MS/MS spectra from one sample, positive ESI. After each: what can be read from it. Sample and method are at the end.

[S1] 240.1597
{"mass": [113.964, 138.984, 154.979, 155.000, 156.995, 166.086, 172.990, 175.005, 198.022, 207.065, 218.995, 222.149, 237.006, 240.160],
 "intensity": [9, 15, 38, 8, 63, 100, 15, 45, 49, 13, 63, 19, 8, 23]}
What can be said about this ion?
Ion C13H22NO3+, likely [M+H]+ of C13H21NO3; structure open. Some main peaks are unassigned, so the spectrum may be mixed. RT = 0.8 min

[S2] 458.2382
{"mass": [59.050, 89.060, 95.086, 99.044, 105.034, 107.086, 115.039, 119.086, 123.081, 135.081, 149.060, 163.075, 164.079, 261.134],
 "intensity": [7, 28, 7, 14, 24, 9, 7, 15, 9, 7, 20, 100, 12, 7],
 "assignment": ["C3H7O+", "C4H9O2+", "C7H11+", "C5H7O2+", "C7H5O+", "C8H11+", "C5H7O3+", "C9H11+", "C8H11O+", "C9H11O+", "C9H9O2+", "C10H11O2+", "", "C12H21O6+"]}
Which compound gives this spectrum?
Ion C22H36NO9+, likely [M+NH4]+ of C22H32O9; structure open. RT = 4.5 min

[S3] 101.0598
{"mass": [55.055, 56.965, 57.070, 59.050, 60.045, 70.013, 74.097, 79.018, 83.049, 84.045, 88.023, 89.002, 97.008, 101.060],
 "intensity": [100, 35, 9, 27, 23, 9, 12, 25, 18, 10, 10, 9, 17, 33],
 "assignment": ["C4H7+ loss of CH2O2", "", "C4H9+ loss of CO2", "C3H7O+ loss of C2H2O", "", "", "", "", "C5H7O+ loss of H2O", "", "", "", "", "C5H9O2+ (precursor)"]}
What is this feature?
[M+H]+ of C5H8O2; best candidate, uncertain: 5-valerolactone, O=C1CCCCO1. A better scan would help confirm this. RT = 0.9 min.
Ranked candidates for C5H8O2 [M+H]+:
5-valerolactone, O=C1CCCCO1 0.60
Gamma-Valerolactone, CC1CCC(=O)O1 0.05
something else 0.35

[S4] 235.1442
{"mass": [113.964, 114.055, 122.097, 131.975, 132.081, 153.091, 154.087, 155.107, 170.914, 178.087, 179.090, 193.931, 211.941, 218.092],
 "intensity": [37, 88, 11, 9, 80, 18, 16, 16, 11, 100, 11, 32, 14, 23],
 "assignment": ["", "C5H8NO2+", "C8H12N+", "", "C9H10N+", "C9H13O2+ loss of C4H6N2", "C8H12NO2+ loss of C5H7N", "C9H15O2+ loss of C4H4N2", "", "C10H12NO2+ loss of C3H7N", "", "", "", ""]}
What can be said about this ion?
Tentative composition C13H19N2O2+. Another ion of the same compound would help confirm this. RT = 1.1 min

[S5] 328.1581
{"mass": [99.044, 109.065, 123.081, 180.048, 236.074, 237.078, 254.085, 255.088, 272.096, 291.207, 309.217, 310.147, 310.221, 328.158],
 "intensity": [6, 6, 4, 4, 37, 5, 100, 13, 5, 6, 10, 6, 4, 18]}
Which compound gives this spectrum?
Ranked ion formulas (unconfirmed): C16H26NO4S+ (52% of fragment height). Top candidate: [M+H]+ of C16H25NO4S. Under C16H26NO4S+: assigned ions: 310.147 C16H24NO3S+, 272.096 C12H18NO4S+, 254.085 C12H16NO3S+, 123.081 C8H11O+, 109.065 C7H9O+, 99.044 C5H7O2+. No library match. RT = 2.6 min

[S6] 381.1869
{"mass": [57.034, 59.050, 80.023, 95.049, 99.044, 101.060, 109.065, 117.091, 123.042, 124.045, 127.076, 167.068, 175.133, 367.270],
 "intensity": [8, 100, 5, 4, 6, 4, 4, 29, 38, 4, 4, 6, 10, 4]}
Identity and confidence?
Low-mass fragments fit 117.091 C6H13O2+, 99.044 C5H7O2+, 59.050 C3H7O+, 57.034 C3H5O+. No formula scored well. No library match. RT = 3.5 min
